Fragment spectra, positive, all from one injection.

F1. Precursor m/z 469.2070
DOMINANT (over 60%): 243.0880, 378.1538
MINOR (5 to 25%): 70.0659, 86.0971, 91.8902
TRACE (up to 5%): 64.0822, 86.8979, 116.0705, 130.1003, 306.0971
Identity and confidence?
Small ions: 86.0971 C5H12N+, 70.0659 C4H8N+. Formula: undetermined. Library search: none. Eluted at 7.4 min.

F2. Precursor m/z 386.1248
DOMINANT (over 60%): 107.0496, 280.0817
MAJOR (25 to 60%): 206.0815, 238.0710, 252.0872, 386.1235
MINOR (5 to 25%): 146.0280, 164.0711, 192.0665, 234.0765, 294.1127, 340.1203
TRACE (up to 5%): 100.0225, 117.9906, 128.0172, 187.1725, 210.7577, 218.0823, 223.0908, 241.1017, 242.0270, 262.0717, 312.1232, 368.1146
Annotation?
Tentative formulas, best first: C20H20NO7+ (score 0.89, explains 79%). If right, neutral C20H19NO7, [M+H]+. If C20H20NO7+: main product ions: 368.1146 C20H18NO6+, 294.1127 C18H16NO3+, 280.0817 C13H14NO6+, 252.0872 C12H14NO5+, 241.1017 C19H13+, 238.0710 C11H12NO5+, 234.0765 C12H12NO4+, 206.0815 C11H12NO3+, 192.0665 C10H10NO3+, 164.0711 C9H10NO2+, 107.0496 C7H7O+. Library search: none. Eluted at 8.3 min.

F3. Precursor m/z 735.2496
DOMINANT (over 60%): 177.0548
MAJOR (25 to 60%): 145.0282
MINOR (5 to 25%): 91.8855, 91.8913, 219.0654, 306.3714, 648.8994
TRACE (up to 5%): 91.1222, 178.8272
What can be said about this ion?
Tentative formulas, best first: C35H43O17+ (score 0.58, explains 54%). If right, neutral C35H42O17, [M+H]+. If C35H43O17+: assigned ions: 219.0654 C12H11O4+, 177.0548 C10H9O3+, 145.0282 C9H5O2+. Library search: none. Eluted at 10.0 min.

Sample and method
Species: Bacteroides thetaiotaomicron
Mass spectrometer: Q Exactive
Sample metadata: extract: methanol-water 1:1; strain: VPI-5482; treatment: chemical mixture added; method: C18 reverse phase, positive ESI, Q Exactive; time: 18 h
Dataset: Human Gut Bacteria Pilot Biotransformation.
